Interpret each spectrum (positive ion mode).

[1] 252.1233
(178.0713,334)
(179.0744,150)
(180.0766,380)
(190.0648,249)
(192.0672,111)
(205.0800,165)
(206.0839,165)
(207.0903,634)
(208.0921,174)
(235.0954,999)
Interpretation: Best ion formula, uncertain: C14H14N5+. This ion alone may not settle the call. Elutes at 141 s.

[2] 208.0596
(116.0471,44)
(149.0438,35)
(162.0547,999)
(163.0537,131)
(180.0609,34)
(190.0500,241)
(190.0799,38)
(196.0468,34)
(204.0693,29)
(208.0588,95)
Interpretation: C10H10NO4+; most likely C10H9NO4 as [M+H]+. No structure assigned. A better scan would help confirm this. Estimated probability 0.88. Elutes at 93 s.
Annotated peaks: 208.0588 = C10H10NO4+ precursor; 162.0547 = C9H8NO2+ (CH2O2 lost)

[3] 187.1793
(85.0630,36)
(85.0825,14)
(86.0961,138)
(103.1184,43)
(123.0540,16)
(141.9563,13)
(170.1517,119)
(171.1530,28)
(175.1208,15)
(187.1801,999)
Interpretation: Ion formula C10H23N2O+; adduct and structure open. A better scan would help confirm this. Elutes at 62 s.

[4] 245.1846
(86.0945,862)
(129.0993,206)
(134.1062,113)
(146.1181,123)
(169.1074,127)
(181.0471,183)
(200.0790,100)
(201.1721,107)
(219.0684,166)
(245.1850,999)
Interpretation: Best ion formula, uncertain: C12H25N2O3+. Elutes at 132 s.

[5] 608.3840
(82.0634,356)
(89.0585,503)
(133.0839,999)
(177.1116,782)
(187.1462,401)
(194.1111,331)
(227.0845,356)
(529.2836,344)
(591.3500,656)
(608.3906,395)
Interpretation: Ion formula C26H58NO14+; adduct and structure open. A better scan would help confirm this. Elutes at 156 s.

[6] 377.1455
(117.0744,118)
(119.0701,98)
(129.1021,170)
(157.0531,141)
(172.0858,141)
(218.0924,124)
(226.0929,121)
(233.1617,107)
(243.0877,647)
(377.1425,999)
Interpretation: [M+H]+ of C17H20N4O6; best candidate, uncertain: Riboflavin, Cc1cc2nc3c(=O)[nH]c(=O)nc-3n(CC(O)C(O)C(O)CO)c2cc1C. Likely class: Pteridines and derivatives. Estimated probability 0.58. Elutes at 143 s.
Annotated peaks: 377.1425 = C17H21N4O6+ precursor; 243.0877 = C14H13NO3+•; 226.0929 = C10H14N2O4+•; 218.0924 = C13H14O3+•; 172.0858 = C10H10N3+; 129.1021 = C6H13N2O+; 119.0701 = C5H11O3+
Chance of each structure for C17H20N4O6 [M+H]+: 58% Riboflavin, Cc1cc2nc3c(=O)[nH]c(=O)nc-3n(CC(O)C(O)C(O)CO)c2cc1C; 9% Cc1ccc2c(nc3c(=O)[nH]c(=O)nc-3n2CC(O)C(O)C(O)CO)c1C; 33% something else

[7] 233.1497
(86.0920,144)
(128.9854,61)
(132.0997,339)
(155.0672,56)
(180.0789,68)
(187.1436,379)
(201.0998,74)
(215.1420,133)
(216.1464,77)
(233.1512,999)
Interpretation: Neutral losses: CH2O2 to 187.1436. Formula: undetermined. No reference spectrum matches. Elutes at 35 s.

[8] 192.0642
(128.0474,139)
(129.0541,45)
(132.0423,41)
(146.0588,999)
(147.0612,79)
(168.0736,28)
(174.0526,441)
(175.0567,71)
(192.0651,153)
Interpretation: [M+H]+ of C10H9NO3; best candidate, uncertain: (2-oxo-2,3-dihydro-1H-indol-3-yl)acetic acid, O=C(O)CC1C(O)=Nc2ccccc21. A better scan would help confirm this. Estimated probability 0.55. Elutes at 140 s.
Annotated peaks: 192.0651 = C10H10NO3+ precursor; 146.0588 = C9H8NO+ (CH2O2 lost)
Chance of each structure for C10H9NO3 [M+H]+: 55% (2-oxo-2,3-dihydro-1H-indol-3-yl)acetic acid, O=C(O)CC1C(O)=Nc2ccccc21; 4% 5-hydroxyindole-3-acetic acid, O=C(O)Cc1c[nH]c2ccc(O)cc12; 41% something else

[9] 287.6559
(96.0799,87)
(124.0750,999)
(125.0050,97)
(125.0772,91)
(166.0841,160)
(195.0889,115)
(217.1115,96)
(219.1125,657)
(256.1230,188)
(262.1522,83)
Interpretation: Formula: undetermined. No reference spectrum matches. Elutes at 151 s.

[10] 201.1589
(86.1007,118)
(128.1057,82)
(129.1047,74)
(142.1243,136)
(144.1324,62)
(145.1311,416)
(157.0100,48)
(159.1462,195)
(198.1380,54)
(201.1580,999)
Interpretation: C10H21N2O2+; most likely C10H20N2O2 as [M+H]+. No structure assigned. Elutes at 79 s.

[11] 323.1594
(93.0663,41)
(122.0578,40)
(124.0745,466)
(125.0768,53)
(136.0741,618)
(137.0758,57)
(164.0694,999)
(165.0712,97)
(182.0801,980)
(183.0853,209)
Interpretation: Best ion formula, uncertain: C16H23N2O5+. Estimated probability 0.51. Elutes at 152 s.
Annotated peaks: 182.0801 = C9H12NO3+; 164.0694 = C9H10NO2+; 136.0741 = C8H10NO+; 124.0745 = C7H10NO+

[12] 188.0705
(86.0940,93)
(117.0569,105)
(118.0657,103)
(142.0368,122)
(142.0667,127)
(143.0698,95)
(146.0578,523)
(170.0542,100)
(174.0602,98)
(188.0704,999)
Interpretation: Ion formula C11H10NO2+; adduct and structure open. Elutes at 55 s.

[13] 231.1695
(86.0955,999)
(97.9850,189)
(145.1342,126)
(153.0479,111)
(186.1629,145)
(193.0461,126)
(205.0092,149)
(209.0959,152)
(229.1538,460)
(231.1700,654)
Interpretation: C11H23N2O3+; most likely C11H22N2O3 as [M+H]+. No structure assigned. Elutes at 45 s.

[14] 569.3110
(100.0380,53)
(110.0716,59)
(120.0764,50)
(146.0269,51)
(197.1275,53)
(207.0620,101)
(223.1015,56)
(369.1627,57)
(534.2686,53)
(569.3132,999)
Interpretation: Best ion formula, uncertain: C24H50NaO13+. This ion alone may not settle the call. Elutes at 155 s.

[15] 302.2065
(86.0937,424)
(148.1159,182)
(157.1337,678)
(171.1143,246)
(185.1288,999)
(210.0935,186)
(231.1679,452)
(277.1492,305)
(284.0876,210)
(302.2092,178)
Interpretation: Ion formula C14H28N3O4+; adduct and structure open. A better scan would help confirm this. Elutes at 137 s.

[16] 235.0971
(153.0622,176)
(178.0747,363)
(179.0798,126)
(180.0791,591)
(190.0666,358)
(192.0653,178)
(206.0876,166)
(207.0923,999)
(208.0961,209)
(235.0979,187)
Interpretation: Best ion formula, uncertain: C14H11N4+. A better scan would help confirm this. Elutes at 142 s.

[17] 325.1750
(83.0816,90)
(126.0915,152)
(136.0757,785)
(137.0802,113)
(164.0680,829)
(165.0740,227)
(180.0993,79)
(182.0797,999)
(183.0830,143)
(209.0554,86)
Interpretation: Best ion formula, uncertain: C16H25N2O5+. A better scan would help confirm this. Estimated probability 0.71. Elutes at 158 s.
Annotated peaks: 209.0554 = C9H9N2O4+; 182.0797 = C9H12NO3+; 136.0757 = C8H10NO+

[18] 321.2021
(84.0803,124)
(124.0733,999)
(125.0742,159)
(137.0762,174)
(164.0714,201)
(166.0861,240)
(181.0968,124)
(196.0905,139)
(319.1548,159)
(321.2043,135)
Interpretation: By mass alone: 84.0803 C5H10N+. Formula: undetermined. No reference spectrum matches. Elutes at 145 s.

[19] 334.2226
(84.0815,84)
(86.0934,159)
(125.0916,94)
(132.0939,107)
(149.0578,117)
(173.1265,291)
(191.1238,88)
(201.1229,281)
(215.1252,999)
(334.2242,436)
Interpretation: Formula: undetermined. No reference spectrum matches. Elutes at 148 s.

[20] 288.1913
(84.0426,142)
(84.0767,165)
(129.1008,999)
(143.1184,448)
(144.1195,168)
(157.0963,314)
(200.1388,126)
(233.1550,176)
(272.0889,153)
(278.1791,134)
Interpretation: C13H26N3O4+; most likely C13H25N3O4 as [M+H]+. No structure assigned. A better scan would help confirm this. Estimated probability 0.74. Elutes at 135 s.
Annotated peaks: 200.1388 = C9H18N3O2+ (C4H8O2 lost); 157.0963 = C7H13N2O2+; 129.1008 = C6H13N2O+
Chance of each structure for C13H25N3O4 [M+H]+: 14% Gly-Val-Ile, CCC(C)C(NC(=O)C(NC(=O)CN)C(C)C)C(=O)O; 9% Gly-Val-Leu, CC(C)CC(NC(=O)C(NC(=O)CN)C(C)C)C(=O)O; 77% something else

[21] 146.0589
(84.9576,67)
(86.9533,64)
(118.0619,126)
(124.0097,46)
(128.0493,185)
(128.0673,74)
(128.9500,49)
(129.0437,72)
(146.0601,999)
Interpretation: Best ion formula, uncertain: C9H8NO+. A better scan would help confirm this. Elutes at 139 s.

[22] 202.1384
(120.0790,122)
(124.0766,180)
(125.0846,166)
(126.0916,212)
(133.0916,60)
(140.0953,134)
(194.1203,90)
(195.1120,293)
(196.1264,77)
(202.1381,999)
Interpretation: Formula: undetermined. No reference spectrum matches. Elutes at 144 s.

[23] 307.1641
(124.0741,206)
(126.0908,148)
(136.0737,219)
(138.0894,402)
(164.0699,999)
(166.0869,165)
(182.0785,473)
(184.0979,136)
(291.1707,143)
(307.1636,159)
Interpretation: C16H23N2O4+; most likely C16H22N2O4 as [M+H]+. No structure assigned. A better scan would help confirm this. Estimated probability 0.75. Elutes at 158 s.
Annotated peaks: 307.1636 = C16H23N2O4+ precursor; 184.0979 = C12H12N2+•; 164.0699 = C9H10NO2+; 138.0894 = C8H12NO+; 126.0908 = C7H12NO+; 124.0741 = C7H10NO+

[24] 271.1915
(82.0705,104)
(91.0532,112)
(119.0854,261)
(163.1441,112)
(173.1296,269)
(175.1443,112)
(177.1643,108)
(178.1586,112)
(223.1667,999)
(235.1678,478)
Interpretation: Tentative formulas, best first: C15H27O4+ 0.50. If right, neutral C15H26O4, [M+H]+. Assuming C15H27O4+: fragment formulas: 235.1678 C15H23O2+, 223.1667 C14H23O2+, 119.0854 C9H11+, 91.0532 C7H7+. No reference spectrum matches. Elutes at 147 s.

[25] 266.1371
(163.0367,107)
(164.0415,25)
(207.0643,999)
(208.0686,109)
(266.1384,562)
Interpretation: [M]+ of C14H20NO4; best candidate, uncertain: Caffeoylcholine, C[N+](C)(C)CCOC(=O)C=Cc1ccc(O)c(O)c1. A better scan would help confirm this. Estimated probability 0.64. Elutes at 69 s.
Annotated peaks: 266.1384 = C14H20NO4+ precursor; 207.0643 = C11H11O4+ (C3H9N lost)
Chance of each structure for C14H20NO4 [M]+: 64% Caffeoylcholine, C[N+](C)(C)CCOC(=O)C=Cc1ccc(O)c(O)c1; 36% something else

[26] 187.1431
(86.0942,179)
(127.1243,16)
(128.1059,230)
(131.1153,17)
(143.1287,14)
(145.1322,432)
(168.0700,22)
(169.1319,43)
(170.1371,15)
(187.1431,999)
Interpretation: Tentatively N-(5-acetamidopentyl)acetamide, CC(=O)NCCCCCNC(C)=O or a related isomer (C9H18N2O2, [M+H]+). A better scan would help confirm this. Estimated probability 0.63. Elutes at 40 s.
Annotated peaks: 187.1431 = C9H19N2O2+ precursor; 169.1319 = C9H17N2O+ (H2O lost); 145.1322 = C7H17N2O+ (C2H2O lost); 128.1059 = C7H14NO+ (C2H5NO lost)
Chance of each structure for C9H18N2O2 [M+H]+: 44% N-(5-acetamidopentyl)acetamide, CC(=O)NCCCCCNC(C)=O; 56% something else

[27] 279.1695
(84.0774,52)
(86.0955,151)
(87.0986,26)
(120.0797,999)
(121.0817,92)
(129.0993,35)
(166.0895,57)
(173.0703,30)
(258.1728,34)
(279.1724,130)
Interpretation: C15H23N2O3+; most likely C15H22N2O3 as [M+H]+. No structure assigned. A better scan would help confirm this. Estimated probability 0.82. Elutes at 149 s.
Annotated peaks: 120.0797 = C8H10N+; 86.0955 = C5H12N+

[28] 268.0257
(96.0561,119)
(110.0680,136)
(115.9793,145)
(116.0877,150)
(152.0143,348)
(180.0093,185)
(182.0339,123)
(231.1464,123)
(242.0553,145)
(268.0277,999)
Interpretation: Formula: undetermined. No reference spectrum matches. Elutes at 146 s.

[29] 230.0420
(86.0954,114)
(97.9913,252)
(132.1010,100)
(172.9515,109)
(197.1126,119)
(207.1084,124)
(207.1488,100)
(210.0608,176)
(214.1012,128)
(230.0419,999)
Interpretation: Best ion formula, uncertain: C10H9NNaO4+. This ion alone may not settle the call. Elutes at 94 s.

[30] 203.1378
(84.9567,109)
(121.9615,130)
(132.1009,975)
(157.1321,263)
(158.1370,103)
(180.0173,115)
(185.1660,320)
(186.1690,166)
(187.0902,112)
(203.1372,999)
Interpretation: C9H19N2O3+; most likely C9H18N2O3 as [M+H]+. No structure assigned. Estimated probability 0.89. Elutes at 34 s.
Annotated peaks: 203.1372 = C9H19N2O3+ precursor; 157.1321 = C8H17N2O+ (CH2O2 lost); 132.1009 = C6H14NO2+ (C3H5NO lost)
Chance of each structure for C9H18N2O3 [M+H]+: 27% Ala-Leu, CC(C)CC(NC(=O)C(C)N)C(=O)O; 9% Ala-Ile, CCC(C)C(NC(=O)C(C)N)C(=O)O; 64% something else

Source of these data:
Sample origin: Homo sapiens
MS platform: maXis
Method: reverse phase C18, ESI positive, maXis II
Clinical group: liver cirrhosis
Material: feces
Extract: methanol-water (1:1)
Study: twin study
Repository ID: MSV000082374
